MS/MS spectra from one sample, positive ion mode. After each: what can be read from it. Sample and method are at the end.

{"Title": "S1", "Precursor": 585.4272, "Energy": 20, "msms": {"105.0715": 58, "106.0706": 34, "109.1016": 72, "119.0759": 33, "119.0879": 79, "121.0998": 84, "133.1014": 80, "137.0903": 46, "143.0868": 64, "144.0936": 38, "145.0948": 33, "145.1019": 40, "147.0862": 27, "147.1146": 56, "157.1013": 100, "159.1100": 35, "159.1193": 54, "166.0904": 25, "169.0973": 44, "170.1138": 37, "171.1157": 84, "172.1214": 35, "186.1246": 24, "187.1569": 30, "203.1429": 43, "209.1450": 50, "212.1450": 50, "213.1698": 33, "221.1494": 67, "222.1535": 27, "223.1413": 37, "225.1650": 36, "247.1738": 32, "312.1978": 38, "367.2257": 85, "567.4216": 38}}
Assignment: Composition C40H57O3+; not identified further. A better scan would help confirm this. Some main peaks are unassigned, so the spectrum may be mixed. RT 195 s.

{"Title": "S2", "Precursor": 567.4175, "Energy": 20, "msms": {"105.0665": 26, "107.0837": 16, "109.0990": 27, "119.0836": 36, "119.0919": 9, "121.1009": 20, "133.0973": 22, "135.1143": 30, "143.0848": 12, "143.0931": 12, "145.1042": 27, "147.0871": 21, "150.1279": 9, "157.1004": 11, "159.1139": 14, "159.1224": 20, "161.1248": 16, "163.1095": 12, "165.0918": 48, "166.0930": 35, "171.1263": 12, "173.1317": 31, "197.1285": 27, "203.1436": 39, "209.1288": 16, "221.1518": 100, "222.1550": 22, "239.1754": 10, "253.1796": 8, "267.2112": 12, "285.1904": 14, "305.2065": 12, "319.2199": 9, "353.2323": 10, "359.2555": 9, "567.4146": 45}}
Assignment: Ion formula probably C40H55O2+. Some main peaks are unassigned, so the spectrum may be mixed. RT 194 s.

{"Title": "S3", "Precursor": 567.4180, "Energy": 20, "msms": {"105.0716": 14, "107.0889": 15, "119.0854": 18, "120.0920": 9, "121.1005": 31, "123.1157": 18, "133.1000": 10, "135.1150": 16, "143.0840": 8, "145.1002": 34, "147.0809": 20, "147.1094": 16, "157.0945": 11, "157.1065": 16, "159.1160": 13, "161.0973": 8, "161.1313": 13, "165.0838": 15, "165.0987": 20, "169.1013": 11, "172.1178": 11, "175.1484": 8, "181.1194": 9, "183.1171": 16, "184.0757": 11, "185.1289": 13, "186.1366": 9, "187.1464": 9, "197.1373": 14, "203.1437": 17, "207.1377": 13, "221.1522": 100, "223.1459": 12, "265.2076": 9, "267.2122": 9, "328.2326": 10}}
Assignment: Ion formula probably C40H55O2+. A better scan would help confirm this. RT 193 s.
Annotated peaks: 105.0716: C8H9+ | 119.0854: C9H11+ | 123.1157: C9H15+ | 133.1000: C10H13+ | 143.0840: C11H11+ | 145.1002: C11H13+ | 147.0809: C10H11O+ | 159.1160: C12H15+ | 161.0973: C11H13O+ | 161.1313: C12H17+ | 169.1013: C13H13+ | 175.1484: C13H19+ | 183.1171: C14H15+ | 187.1464: C14H19+ | 203.1437: C14H19O+ | 207.1377: C13H19O2+ | 221.1522: C14H21O2+ | 223.1459: C17H19+ | 267.2122: C20H27+

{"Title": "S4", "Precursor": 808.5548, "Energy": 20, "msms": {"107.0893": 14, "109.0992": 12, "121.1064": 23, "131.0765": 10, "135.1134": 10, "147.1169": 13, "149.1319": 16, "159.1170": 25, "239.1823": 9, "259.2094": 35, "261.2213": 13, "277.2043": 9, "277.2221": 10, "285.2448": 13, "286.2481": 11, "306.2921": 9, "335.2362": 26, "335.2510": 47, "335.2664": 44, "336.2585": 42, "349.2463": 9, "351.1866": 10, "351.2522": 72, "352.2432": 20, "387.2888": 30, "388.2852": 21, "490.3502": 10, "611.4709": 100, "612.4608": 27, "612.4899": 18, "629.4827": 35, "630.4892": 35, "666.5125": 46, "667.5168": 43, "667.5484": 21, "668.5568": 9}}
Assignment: Ion formula probably C45H79NO9P+. A better scan would help confirm this. RT 193 s.
Annotated peaks: 147.1169: C11H15+ | 149.1319: C11H17+ | 159.1170: C12H15+ | 261.2213: C18H29O+ | 351.2522: C21H35O4+ | 387.2888: C25H39O3+ | 388.2852: C24H38NO3+ | 490.3502: C29H48NO5+

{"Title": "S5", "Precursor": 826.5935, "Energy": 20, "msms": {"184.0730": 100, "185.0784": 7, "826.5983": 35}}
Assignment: Likely formula C46H84NO9P ([M+H]+, ion C46H85NO9P+). RT 195 s.
Annotated peaks: 184.0730: C5H15NO4P+ | 826.5983: C46H85NO9P+ precursor

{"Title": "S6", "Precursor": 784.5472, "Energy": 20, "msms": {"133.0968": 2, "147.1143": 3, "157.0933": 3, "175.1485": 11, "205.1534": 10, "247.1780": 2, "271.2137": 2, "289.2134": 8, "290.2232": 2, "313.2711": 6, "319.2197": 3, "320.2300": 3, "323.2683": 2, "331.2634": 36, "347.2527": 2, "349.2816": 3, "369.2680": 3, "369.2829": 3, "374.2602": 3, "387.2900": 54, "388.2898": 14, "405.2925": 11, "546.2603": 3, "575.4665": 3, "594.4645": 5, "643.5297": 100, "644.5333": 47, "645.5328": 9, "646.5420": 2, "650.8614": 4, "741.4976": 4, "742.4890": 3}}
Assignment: Likely formula C43H78NO9P ([M+H]+, ion C43H79NO9P+). RT 197 s.
Annotated peaks: 175.1485: C13H19+ | 289.2134: C19H29O2+ | 313.2711: C19H37O3+ | 331.2634: C22H35O2+ | 387.2900: C25H39O3+ | 594.4645: C35H65NO4P+ | 643.5297: C41H71O5+

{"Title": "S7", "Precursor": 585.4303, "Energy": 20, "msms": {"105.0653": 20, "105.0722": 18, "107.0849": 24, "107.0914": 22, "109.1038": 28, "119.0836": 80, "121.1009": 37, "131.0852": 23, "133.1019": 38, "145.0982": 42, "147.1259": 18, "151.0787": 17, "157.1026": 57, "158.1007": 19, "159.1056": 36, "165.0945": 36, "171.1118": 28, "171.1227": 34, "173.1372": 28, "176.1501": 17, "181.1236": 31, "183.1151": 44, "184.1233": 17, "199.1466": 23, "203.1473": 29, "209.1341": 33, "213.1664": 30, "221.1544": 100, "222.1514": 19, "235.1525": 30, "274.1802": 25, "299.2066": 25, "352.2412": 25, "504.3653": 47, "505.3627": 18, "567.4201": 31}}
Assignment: Ion formula probably C40H57O3+. Some main peaks are unassigned, so the spectrum may be mixed. RT 197 s.

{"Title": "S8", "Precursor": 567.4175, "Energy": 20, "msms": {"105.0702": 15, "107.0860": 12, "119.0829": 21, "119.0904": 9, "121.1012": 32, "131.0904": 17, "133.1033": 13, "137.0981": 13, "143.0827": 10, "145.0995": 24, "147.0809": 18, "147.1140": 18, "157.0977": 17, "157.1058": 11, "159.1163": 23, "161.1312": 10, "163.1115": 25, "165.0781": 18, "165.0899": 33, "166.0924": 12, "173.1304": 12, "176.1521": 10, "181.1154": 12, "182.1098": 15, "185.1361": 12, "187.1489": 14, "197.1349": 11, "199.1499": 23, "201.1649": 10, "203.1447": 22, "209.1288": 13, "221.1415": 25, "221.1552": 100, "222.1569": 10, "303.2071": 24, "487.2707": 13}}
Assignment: Ion formula probably C40H55O2+. A better scan would help confirm this. RT 195 s.
Annotated peaks: 105.0702: C8H9+ | 107.0860: C8H11+ | 145.0995: C11H13+ | 147.0809: C10H11O+ | 159.1163: C12H15+ | 161.1312: C12H17+ | 163.1115: C11H15O+ | 165.0899: C10H13O2+ | 187.1489: C14H19+ | 199.1499: C15H19+ | 201.1649: C15H21+ | 203.1447: C14H19O+ | 221.1552: C14H21O2+

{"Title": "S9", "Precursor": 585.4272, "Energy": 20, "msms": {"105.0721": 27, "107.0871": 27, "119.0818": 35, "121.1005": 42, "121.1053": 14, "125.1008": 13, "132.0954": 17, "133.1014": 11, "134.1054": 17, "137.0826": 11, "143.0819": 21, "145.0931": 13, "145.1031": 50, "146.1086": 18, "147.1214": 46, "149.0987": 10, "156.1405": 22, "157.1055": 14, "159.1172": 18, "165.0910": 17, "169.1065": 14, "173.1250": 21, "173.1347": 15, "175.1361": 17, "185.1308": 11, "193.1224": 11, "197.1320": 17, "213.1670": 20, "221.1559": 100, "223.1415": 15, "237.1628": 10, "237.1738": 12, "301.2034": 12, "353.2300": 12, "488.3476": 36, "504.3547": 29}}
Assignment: Ion formula probably C40H57O3+. Some main peaks are unassigned, so the spectrum may be mixed. RT 196 s.

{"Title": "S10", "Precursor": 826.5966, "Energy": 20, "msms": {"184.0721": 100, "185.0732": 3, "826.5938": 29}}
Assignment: Likely formula C46H84NO9P ([M+H]+, ion C46H85NO9P+). RT 197 s.
Annotated peaks: 184.0721: C5H15NO4P+ | 826.5938: C46H85NO9P+ precursor

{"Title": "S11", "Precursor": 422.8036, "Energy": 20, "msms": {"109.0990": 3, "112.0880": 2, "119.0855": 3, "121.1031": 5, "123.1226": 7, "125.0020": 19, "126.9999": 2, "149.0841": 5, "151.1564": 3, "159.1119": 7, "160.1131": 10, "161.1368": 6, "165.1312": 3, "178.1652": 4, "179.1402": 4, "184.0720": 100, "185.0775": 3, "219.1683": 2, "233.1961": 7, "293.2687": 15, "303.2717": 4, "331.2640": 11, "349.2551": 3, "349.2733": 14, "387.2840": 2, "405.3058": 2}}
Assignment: Likely multiply charged ion. Another ion of the same compound would help confirm this. RT 193 s.

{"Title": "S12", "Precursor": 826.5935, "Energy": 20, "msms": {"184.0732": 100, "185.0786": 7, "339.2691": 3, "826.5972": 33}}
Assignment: Ion formula probably C46H85NO9P+. RT 194 s.
Annotated peaks: 184.0732: C5H15NO4P+ | 826.5972: C46H85NO9P+ precursor

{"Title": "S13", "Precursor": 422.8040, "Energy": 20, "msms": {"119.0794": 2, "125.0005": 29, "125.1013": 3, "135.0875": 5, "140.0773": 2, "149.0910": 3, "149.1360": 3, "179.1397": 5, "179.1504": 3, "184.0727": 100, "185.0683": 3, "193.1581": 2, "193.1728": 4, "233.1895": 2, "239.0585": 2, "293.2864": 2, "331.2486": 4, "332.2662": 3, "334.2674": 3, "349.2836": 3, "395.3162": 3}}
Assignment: Likely multiply charged ion. Another ion of the same compound would help confirm this. RT 195 s.

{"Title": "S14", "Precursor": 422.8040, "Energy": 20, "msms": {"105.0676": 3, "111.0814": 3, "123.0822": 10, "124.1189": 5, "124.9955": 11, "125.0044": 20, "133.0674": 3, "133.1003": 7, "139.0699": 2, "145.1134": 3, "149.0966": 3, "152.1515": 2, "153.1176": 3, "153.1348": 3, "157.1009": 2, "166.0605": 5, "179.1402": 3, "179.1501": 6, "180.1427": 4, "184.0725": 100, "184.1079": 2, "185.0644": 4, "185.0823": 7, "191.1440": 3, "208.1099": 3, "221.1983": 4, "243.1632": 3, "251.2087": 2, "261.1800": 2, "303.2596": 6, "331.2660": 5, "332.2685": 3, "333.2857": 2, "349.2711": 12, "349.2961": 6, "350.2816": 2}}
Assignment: Likely multiply charged ion. Another ion of the same compound would help confirm this. RT 196 s.

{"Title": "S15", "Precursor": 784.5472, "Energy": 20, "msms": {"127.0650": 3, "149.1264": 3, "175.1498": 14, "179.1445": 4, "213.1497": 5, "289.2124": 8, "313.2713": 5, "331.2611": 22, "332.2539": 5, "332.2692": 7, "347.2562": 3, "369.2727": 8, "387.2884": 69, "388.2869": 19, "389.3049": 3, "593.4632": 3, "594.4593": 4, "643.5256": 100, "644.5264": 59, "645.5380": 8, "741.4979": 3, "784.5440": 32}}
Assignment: Likely formula C43H78NO9P ([M+H]+, ion C43H79NO9P+). RT 196 s.
Annotated peaks: 175.1498: C13H19+ | 179.1445: C12H19O+ | 213.1497: C12H21O3+ | 313.2713: C19H37O3+ | 331.2611: C22H35O2+ | 387.2884: C25H39O3+ | 388.2869: C24H38NO3+ | 643.5256: C41H71O5+ | 644.5264: C40H70NO5+ | 784.5440: C43H79NO9P+ precursor

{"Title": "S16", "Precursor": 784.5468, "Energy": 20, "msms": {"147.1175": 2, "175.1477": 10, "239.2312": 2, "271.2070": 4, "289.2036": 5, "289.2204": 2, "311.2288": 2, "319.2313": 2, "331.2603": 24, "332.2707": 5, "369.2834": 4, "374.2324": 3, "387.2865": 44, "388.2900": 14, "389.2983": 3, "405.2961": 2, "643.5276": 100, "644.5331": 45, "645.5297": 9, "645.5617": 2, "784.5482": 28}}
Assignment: Likely formula C43H78NO9P ([M+H]+, ion C43H79NO9P+). RT 195 s.
Annotated peaks: 175.1477: C13H19+ | 331.2603: C22H35O2+ | 387.2865: C25H39O3+ | 643.5276: C41H71O5+ | 784.5482: C43H79NO9P+ precursor

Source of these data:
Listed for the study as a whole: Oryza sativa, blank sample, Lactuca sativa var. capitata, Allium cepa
MS platform: Waters Xevo G2 Q-Tof
Sample: cultivar: Kintaro; organism: Cucumis melo var. makuwa; tissue: leaf, stem; growth med: soil (promix and vermiculite)
Project: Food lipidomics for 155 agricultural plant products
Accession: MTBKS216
